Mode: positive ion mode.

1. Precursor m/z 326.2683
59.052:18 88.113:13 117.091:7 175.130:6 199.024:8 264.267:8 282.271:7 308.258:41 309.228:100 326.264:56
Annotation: Losses from the precursor: H2O to 308.258. Fragments with one fitting formula: 88.113 C5H14N+. It comes off at 138 s.

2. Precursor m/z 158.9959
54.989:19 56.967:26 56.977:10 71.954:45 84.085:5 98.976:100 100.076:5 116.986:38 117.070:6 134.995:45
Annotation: Likely inorganic or metal-containing ion. Confidence 0.80. It comes off at 59 s.

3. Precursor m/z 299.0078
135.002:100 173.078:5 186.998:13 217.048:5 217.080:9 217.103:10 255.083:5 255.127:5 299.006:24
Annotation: Tentative formulas, best first: C12H12ClN2OS2+ (35% of fragment height). It comes off at 22 s.

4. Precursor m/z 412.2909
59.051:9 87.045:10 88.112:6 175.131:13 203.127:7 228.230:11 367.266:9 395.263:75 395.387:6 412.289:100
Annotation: Losses from the precursor: NH3 to 395.263. Tentative formulas, best first: C19H42NO8+ (47% of fragment height). If C19H42NO8+: assigned ions: 395.263 C19H39O8+, 203.127 C10H19O4+. It comes off at 267 s.

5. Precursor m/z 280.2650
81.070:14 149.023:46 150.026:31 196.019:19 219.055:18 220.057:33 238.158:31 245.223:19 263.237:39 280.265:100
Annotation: Fragments with one fitting formula: 81.070 C6H9+. It comes off at 132 s.

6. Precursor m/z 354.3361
59.051:7 212.201:9[C13H26NO+] 228.195:7[C13H26NO2+] 301.289:13[C22H37+ (loss of 2 H2O + NH3)] 309.227:11 319.299:35[C22H39O+ (loss of H2O + NH3)] 336.326:34[C22H42NO+ (loss of H2O)] 337.221:40 337.309:9[C22H41O2+ (loss of NH3)] 354.336:100[C22H44NO2+ (precursor)]
Annotation: The ion is C22H44NO2+. Confidence 1.00. It comes off at 156 s.

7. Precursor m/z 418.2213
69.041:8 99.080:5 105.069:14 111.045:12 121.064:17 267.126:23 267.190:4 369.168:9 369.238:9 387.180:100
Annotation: Losses from the precursor: CH5N to 387.180. Fragments with one fitting formula: 111.045 C6H7O2+, 105.069 C8H9+. It comes off at 33 s.

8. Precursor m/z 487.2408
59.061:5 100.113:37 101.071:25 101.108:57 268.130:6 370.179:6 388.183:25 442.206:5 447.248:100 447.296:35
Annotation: Fragments with one fitting formula: 101.108 C5H13N2+, 101.071 C4H9N2O+, 100.113 C6H14N+, 59.061 C2H7N2+. It comes off at 34 s.

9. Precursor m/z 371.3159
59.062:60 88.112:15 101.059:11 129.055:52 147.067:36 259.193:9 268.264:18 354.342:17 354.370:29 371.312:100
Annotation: Fragments with one fitting formula: 129.055 C6H9O3+, 88.112 C5H14N+. It comes off at 286 s.

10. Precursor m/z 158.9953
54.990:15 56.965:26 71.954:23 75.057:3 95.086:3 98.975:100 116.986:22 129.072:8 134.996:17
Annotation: Likely inorganic or metal-containing ion. Confidence 0.80. It comes off at 156 s.

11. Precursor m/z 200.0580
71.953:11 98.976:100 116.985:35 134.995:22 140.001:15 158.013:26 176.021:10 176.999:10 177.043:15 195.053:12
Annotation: Probably not a sample metabolite as such: calcium adduct ion, CaC7H14NO3+. Confidence 0.80. It comes off at 262 s.

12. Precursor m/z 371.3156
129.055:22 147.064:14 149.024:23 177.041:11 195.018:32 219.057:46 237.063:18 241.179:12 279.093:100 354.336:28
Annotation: Likely formula C22H42O4 ([M+H]+, ion C22H43O4+). Some main peaks are unassigned, so the spectrum may be mixed. It comes off at 159 s.

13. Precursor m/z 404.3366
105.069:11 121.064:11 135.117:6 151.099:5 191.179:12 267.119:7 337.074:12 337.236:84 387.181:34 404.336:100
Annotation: Fragments with one fitting formula: 135.117 C10H15+, 105.069 C8H9+. It comes off at 53 s.

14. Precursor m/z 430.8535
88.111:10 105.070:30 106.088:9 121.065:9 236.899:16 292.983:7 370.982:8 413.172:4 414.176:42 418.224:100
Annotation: Fragments with one fitting formula: 121.065 C8H9O+, 105.070 C8H9+. It comes off at 33 s.

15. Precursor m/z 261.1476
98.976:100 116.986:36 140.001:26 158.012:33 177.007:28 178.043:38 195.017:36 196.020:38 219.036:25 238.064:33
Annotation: Best ion formula, uncertain: C16H21O3+. Another ion of the same compound would help confirm this. Some main peaks are unassigned, so the spectrum may be mixed. It comes off at 162 s.

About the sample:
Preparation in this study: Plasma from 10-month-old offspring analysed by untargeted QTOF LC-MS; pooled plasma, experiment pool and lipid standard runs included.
Material: lipid standards
Run type: standard
Study: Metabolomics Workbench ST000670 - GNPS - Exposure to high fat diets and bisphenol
